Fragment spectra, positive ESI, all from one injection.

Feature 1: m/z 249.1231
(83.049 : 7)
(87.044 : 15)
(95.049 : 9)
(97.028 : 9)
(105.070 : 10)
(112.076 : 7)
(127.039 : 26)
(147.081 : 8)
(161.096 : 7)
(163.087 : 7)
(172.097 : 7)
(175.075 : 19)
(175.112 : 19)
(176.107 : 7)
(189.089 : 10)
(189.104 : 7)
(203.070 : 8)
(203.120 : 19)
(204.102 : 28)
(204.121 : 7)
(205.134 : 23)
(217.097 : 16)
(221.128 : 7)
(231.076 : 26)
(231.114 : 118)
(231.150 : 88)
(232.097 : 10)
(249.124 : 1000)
Small ions: 172.097 C8H14NO3+, 127.039 C6H7O3+, 112.076 C6H10NO+, 105.070 C8H9+, 97.028 C5H5O2+, 95.049 C6H7O+, 87.044 C4H7O2+, 83.049 C5H7O+. Formula: undetermined. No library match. Eluted at 2.1 min.

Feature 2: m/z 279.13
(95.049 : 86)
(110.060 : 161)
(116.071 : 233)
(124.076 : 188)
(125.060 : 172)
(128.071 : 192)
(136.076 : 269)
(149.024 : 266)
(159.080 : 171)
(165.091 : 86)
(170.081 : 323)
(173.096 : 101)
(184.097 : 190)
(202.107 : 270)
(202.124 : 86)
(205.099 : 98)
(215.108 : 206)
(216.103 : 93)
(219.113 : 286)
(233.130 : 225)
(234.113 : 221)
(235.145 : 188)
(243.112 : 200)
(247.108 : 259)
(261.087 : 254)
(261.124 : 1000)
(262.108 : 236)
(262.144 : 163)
Small ions: 170.081 C8H12NO3+, 136.076 C8H10NO+, 128.071 C6H10NO2+, 125.060 C7H9O2+, 124.076 C7H10NO+, 116.071 C5H10NO2+, 110.060 C6H8NO+, 95.049 C6H7O+. Formula: undetermined. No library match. Eluted at 2.1 min.

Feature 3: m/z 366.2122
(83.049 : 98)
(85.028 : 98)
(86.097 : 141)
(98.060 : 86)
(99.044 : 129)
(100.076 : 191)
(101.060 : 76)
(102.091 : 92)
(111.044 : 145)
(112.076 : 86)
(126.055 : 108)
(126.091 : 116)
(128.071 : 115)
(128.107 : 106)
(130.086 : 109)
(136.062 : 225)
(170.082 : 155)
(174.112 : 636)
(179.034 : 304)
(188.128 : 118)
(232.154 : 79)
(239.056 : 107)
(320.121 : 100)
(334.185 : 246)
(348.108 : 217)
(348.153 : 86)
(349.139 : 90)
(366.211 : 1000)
Small ions: 174.112 C8H16NO3+, 136.062 C5H6N5+, 130.086 C6H12NO2+, 128.107 C7H14NO+, 128.071 C6H10NO2+, 126.091 C7H12NO+, 126.055 C6H8NO2+, 112.076 C6H10NO+, 111.044 C6H7O2+, 102.091 C5H12NO+, 101.060 C5H9O2+, 100.076 C5H10NO+, 99.044 C5H7O2+, 98.060 C5H8NO+, 86.097 C5H12N+, 85.028 C4H5O2+, 83.049 C5H7O+. Formula: undetermined. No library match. Eluted at 2.1 min.

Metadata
Source given for the study: environmental samples
MS platform: Q Exactive
This injection: extract: PPL solid-phase extraction, methanol elution; material: seawater dissolved organic matter; method: C18 reverse phase, positive ESI, Q Exactive; latitude and longitude as deposited: 34.85 N, 121.42 W
Study: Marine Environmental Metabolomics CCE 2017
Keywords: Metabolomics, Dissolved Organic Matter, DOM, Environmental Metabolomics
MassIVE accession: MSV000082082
